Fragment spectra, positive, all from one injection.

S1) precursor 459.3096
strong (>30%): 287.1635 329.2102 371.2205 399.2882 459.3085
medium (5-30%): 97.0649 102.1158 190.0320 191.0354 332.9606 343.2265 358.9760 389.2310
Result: Ion formula probably C28H43O5+. Observed at 5.6 min.
Peak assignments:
97.0649: C6H9O+
287.1635: C18H23O3+ loss of C10H20O2
329.2102: C21H29O3+ loss of C7H14O2
343.2265: C22H31O3+ loss of C6H12O2
371.2205: C23H31O4+ loss of C5H12O
389.2310: C23H33O5+ loss of C5H10
399.2882: C26H39O3+ loss of C2H4O2
459.3085: precursor

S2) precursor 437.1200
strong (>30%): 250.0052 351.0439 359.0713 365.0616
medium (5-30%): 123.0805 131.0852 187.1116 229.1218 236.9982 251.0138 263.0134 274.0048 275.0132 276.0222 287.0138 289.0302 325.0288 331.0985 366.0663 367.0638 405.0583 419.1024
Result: Small ions: 131.0852 C10H11+, 123.0805 C8H11O+. Observed at 5.6 min.

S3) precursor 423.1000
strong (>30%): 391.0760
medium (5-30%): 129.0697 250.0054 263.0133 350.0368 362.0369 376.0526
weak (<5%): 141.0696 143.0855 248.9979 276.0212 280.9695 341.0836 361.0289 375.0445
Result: Small ions: 129.0697 C10H9+. Observed at 5.6 min.

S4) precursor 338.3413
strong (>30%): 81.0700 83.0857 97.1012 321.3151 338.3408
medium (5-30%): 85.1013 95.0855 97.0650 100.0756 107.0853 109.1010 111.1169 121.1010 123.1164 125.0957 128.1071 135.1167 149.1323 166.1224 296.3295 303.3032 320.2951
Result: Likely formula C22H43NO ([M+H]+, ion C22H44NO+). Likely class: Fatty Acyls. Observed at 5.6 min.
Peak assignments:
81.0700: C6H9+
83.0857: C6H11+
85.1013: C6H13+
95.0855: C7H11+
97.0650: C6H9O+
97.1012: C7H13+
100.0756: C5H10NO+
107.0853: C8H11+
109.1010: C8H13+
111.1169: C8H15+
121.1010: C9H13+
123.1164: C9H15+
125.0957: C8H13O+
128.1071: C7H14NO+
135.1167: C10H15+
149.1323: C11H17+ loss of C11H27NO
296.3295: C20H42N+ loss of C2H2O
303.3032: C22H39+ loss of H2O + NH3
321.3151: C22H41O+ loss of NH3
338.3408: precursor

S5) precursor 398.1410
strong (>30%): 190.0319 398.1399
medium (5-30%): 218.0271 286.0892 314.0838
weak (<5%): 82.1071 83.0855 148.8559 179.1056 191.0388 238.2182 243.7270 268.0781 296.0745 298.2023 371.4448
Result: Candidate ion formulas, none certain: C22H24NO4S+ (74% of fragment height); C16H25NNaO9+ (69% of fragment height). The first would be C22H23NO4S as [M+H]+. Under C22H24NO4S+: peaks explained: 314.0838 C17H16NO3S+, 296.0745 C17H14NO2S+, 286.0892 C16H16NO2S+, 268.0781 C16H14NOS+, 218.0271 C11H8NO2S+, 190.0319 C10H8NOS+, 179.1056 C11H15O2+, 83.0855 C6H11+. Observed at 5.6 min.

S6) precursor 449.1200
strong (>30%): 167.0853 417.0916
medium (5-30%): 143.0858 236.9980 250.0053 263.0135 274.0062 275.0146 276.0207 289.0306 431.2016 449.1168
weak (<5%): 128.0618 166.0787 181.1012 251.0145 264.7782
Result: Small ions: 143.0858 C11H11+. Candidate ion formulas, none certain: C20H21N2O10+ (84% of fragment height). Observed at 5.6 min.

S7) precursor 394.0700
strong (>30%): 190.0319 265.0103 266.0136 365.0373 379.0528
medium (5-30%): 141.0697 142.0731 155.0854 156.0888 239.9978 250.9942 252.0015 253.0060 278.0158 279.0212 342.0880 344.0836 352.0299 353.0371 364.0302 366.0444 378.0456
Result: Reads as calcium adduct ion (CaC12H22N2O8S+). Observed at 5.7 min.

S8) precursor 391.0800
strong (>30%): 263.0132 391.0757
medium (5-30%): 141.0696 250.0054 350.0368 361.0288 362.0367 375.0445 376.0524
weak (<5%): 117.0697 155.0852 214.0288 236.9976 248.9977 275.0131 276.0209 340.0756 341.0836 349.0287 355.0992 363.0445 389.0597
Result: Small ions: 155.0852 C12H11+, 141.0696 C11H9+. Observed at 5.7 min.

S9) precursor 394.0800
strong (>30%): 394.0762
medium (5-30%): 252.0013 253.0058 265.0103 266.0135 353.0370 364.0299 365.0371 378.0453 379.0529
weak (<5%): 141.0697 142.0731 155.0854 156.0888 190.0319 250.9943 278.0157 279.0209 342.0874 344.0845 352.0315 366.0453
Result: Small ions: 155.0854 C12H11+, 141.0697 C11H9+. Observed at 5.7 min.

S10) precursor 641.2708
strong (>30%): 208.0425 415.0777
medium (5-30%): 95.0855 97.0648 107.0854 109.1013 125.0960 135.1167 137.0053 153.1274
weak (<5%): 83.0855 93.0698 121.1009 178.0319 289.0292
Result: Small ions: 153.1274 C10H17O+, 135.1167 C10H15+, 125.0960 C8H13O+, 109.1013 C8H13+, 107.0854 C8H11+, 97.0648 C6H9O+, 95.0855 C7H11+. Observed at 5.7 min.

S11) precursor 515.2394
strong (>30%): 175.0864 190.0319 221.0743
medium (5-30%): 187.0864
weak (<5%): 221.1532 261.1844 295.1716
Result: Candidate ion formulas, none certain: C28H39N2O3S2+ (100% of fragment height). Observed at 5.7 min.

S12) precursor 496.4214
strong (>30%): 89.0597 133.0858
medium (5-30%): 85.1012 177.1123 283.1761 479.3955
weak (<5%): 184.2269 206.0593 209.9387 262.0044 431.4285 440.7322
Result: [M+NH4]+ of C26H54O7; a weak lead is 3,6,9,12,15,18-Hexaoxadotriacontan-1-ol, CCCCCCCCCCCCCCOCCOCCOCCOCCOCCOCCO or something close to it. Likely class: Organooxygen compounds. A better scan would help confirm this. Observed at 5.7 min.
Peak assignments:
85.1012: C6H13+
283.1761: C12H27O7+
479.3955: C26H55O7+ loss of NH3
Structure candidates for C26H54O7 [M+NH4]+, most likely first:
3,6,9,12,15,18-Hexaoxadotriacontan-1-ol, CCCCCCCCCCCCCCOCCOCCOCCOCCOCCOCCO 51%
none of these 49%

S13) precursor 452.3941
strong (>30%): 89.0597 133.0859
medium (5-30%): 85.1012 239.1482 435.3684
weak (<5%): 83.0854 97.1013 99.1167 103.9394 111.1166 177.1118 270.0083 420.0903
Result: [M+NH4]+ of C24H50O6; a weak lead is CCCCCCCCCCCCCCOCCOCCOCCOCCOCCO or something close to it. Likely class: Organooxygen compounds. Observed at 5.7 min.
Peak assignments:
85.1012: C6H13+
239.1482: C10H23O6+
435.3684: C24H51O6+ loss of NH3
Structure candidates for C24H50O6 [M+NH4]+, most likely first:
CCCCCCCCCCCCCCOCCOCCOCCOCCOCCO 54%
none of these 46%

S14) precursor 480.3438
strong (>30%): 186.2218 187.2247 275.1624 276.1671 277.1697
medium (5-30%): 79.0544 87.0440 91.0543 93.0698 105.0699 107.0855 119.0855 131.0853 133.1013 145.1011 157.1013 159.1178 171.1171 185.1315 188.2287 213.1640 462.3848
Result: Small ions: 171.1171 C13H15+, 157.1013 C12H13+, 145.1011 C11H13+, 133.1013 C10H13+, 131.0853 C10H11+, 119.0855 C9H11+, 107.0855 C8H11+, 105.0699 C8H9+, 93.0698 C7H9+, 91.0543 C7H7+, 87.0440 C4H7O2+, 79.0544 C6H7+. Possible markers: 91.0543 (benzyl or tropylium). Observed at 5.7 min.

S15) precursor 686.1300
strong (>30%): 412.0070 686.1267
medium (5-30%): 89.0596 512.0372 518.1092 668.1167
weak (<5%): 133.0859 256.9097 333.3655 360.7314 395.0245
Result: Small ions: 133.0859 C6H13O3+, 89.0596 C4H9O2+. Possible markers: 89.0596 (polyethylene glycol unit). Candidate ion formulas, none certain: C38H24NO12+ (80% of fragment height). Observed at 5.7 min.

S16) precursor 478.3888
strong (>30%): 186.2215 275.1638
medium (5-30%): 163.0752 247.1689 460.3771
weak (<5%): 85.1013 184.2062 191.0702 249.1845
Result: Ion formula probably C29H52NO4+. Some main peaks are unassigned, so the spectrum may be mixed. Observed at 5.7 min.

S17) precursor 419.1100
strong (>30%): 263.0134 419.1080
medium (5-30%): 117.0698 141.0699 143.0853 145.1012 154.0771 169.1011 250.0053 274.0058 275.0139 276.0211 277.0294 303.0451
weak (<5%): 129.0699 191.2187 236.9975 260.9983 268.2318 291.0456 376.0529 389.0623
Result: Small ions: 169.1011 C13H13+, 145.1012 C11H13+, 143.0853 C11H11+, 141.0699 C11H9+, 129.0699 C10H9+, 117.0698 C9H9+. Observed at 5.8 min.

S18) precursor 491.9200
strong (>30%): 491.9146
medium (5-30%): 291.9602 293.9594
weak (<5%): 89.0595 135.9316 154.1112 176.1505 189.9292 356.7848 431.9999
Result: Reads as inorganic or metal-containing ion. Observed at 5.8 min.

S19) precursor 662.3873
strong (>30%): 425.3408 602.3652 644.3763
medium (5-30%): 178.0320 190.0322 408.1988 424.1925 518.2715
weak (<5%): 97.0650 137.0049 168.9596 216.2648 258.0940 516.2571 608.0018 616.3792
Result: Ion formula probably C40H56NO5S+. Observed at 5.8 min.
Peak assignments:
178.0320: C9H8NOS+
190.0322: C10H8NOS+
408.1988: C25H30NO2S+
424.1925: C25H30NO3S+
425.3408: C29H45O2+
518.2715: C32H40NO3S+ loss of C8H16O2
602.3652: C38H52NO3S+ loss of C2H4O2
644.3763: C40H54NO4S+ loss of H2O

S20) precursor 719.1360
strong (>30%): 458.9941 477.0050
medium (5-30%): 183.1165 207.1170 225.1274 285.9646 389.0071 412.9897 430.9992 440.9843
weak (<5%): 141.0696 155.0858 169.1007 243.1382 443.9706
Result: Candidate ion formulas, none certain: C32H32O17P+ (100% of fragment height). The first would be C32H31O17P as [M+H]+. Under C32H32O17P+: fragments: 477.0050 C16H14O15P+, 458.9941 C16H12O14P+, 440.9843 C16H10O13P+, 430.9992 C15H12O13P+, 412.9897 C15H10O12P+, 225.1274 C16H17O+, 207.1170 C16H15+, 183.1165 C14H15+. Observed at 6.0 min.

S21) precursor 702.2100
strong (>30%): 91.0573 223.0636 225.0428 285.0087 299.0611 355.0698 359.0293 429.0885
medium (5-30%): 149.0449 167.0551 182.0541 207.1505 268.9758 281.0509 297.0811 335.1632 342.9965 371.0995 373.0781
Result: Reads as siloxane background ion. Observed at 6.0 min.

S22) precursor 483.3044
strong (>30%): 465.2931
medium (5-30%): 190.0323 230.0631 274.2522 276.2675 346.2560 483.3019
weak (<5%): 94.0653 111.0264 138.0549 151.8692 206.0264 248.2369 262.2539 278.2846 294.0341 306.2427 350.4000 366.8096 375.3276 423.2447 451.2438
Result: Losses from the precursor: H2O to 465.2931. Candidate ion formulas, none certain: C29H43N2O2S+ (81% of fragment height). Observed at 6.0 min.

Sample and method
Sample origin: Pseudomonas
Instrument: Q Exactive
This injection: fraction: 11
Dataset: Fractions Pseudomonas
Tags: Bioactivity guided fractionation
